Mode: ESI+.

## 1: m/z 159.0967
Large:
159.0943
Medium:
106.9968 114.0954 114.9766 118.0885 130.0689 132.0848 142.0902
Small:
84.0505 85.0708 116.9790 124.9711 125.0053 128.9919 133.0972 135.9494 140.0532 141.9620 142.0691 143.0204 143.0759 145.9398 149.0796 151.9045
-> Mass differences fit NH3 to 142.0691, HCN to 132.0848. Formula: undetermined. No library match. Retention 57 s.

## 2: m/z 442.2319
Large:
137.0641 250.1468 267.1695 [C14H23N2O3+] 318.1583
Medium:
124.0850 138.0707 179.0728 191.0387 204.1009 [C12H14NO2+] 210.1180 220.1517 222.1072 [C7H16N3O5+] 228.8649 244.1872 250.0476 [C10H8N3O5+] 251.1459 290.1114 [C14H16N3O4+] 314.1006 [C17H16NO5+] 317.1297 357.1689 [C21H25O5+] 374.0397 390.2958 423.2556 428.2621 440.2353 442.2316 [C24H32N3O5+ precursor]
Small:
243.1551 290.1585
-> Ion formula probably C24H32N3O5+. This scan alone may not settle the call. Retention 187 s.

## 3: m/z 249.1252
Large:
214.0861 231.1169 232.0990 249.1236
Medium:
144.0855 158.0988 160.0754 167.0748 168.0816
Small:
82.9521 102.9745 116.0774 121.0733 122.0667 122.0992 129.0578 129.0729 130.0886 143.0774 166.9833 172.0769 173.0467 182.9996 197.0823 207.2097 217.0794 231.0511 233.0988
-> Composition C13H17N2O3+; not identified further. This scan alone may not settle the call. Retention 67 s.

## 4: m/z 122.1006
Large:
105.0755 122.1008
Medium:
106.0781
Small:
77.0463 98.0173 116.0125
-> Ion formula probably C5H16NS+. This scan alone may not settle the call. Retention 45 s.

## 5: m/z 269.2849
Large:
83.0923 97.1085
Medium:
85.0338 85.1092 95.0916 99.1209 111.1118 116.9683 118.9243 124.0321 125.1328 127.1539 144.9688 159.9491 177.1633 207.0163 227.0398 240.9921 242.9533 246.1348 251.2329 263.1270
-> Ion formula probably C18H37O+. This scan alone may not settle the call. Some main peaks are unassigned, so the spectrum may be mixed. Retention 395 s.

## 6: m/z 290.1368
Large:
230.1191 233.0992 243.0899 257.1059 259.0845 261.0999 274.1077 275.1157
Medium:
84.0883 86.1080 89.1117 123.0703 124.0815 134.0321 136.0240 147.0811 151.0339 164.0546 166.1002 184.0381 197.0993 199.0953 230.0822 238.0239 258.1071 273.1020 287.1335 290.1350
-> Tentative formulas, best first: C16H20NO4+ 0.23. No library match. Retention 171 s.

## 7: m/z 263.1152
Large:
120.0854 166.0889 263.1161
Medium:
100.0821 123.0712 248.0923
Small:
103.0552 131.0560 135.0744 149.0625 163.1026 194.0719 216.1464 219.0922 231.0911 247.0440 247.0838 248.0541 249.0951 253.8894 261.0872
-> Ion formula probably C12H15N4O3+. This scan alone may not settle the call. Some main peaks are unassigned, so the spectrum may be mixed. Retention 32 s.

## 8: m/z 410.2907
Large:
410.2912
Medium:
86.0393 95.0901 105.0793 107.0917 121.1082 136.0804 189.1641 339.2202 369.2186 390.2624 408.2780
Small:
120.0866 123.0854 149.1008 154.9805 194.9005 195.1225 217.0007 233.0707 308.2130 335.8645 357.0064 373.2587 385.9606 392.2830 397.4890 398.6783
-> Ion formula probably C23H40NO5+. This scan alone may not settle the call. Retention 297 s.

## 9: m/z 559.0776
Large:
156.0162
Medium:
108.0489 [C3H10NOS+] 142.0289 147.1254 213.9776 311.0175 473.1835 476.3466 480.3377 514.2192 548.3145 557.2960
Small:
157.0022 190.0910 190.9661 [C5H3O6S+] 230.8624 243.1495 247.1343 265.1465 281.0919 303.0569 434.2030 457.3312 458.3276 474.2686 496.1999 556.3074 557.1603
-> Ion formula probably C24H23N4O6S3+. Retention 247 s.

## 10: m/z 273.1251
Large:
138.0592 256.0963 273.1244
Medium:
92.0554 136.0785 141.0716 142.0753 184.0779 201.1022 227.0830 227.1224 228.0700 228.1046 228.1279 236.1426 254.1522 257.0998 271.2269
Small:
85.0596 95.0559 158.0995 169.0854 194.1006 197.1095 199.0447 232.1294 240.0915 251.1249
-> Ion formula probably C15H17N2O3+. This scan alone may not settle the call. Retention 232 s.

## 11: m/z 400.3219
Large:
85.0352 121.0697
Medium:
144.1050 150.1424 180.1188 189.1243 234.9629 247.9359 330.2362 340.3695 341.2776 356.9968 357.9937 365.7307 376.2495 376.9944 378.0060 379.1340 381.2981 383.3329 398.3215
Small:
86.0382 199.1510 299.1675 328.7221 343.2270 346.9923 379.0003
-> Ion formula probably C26H42NO2+. This scan alone may not settle the call. Retention 417 s.

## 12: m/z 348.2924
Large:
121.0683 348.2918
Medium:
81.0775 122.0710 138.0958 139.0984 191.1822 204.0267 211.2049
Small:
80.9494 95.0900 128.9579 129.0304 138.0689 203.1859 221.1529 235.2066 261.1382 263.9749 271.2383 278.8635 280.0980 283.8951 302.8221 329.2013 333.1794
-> Ion formula probably C22H38NO2+. Some main peaks are unassigned, so the spectrum may be mixed. Retention 396 s.

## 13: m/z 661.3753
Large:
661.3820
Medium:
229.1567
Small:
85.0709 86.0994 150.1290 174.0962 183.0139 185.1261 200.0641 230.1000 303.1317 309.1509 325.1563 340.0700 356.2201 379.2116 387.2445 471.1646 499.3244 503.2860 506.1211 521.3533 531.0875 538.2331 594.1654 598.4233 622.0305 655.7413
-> Mass differences fit C6H10O5 to 499.3244. Fragments with one fitting formula: 150.1290 C10H16N+. Formula: undetermined. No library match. Retention 363 s.

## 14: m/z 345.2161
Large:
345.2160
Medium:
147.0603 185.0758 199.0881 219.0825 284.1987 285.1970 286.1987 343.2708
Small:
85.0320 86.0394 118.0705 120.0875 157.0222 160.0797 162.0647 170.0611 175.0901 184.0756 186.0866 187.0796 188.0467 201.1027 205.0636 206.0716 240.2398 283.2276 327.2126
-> Ion formula probably C20H29N2O3+. This scan alone may not settle the call. Retention 281 s.

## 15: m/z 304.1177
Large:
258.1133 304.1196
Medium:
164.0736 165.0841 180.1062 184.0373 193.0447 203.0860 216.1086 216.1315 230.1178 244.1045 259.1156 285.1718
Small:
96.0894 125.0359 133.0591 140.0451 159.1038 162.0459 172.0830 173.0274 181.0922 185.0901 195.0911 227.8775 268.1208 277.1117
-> Ion formula probably C16H18NO5+. Retention 193 s.

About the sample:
Species: Homo sapiens
MS platform: impact
Preparation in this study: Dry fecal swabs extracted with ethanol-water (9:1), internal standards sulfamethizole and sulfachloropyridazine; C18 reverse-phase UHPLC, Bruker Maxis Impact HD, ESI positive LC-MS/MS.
Sample: clinical group: healthy; time: day 14; extract: ethanol-water (9:1); material: feces; method: C18 reverse phase, ESI positive, Maxis Impact HD
Study: Malawi Legume Study
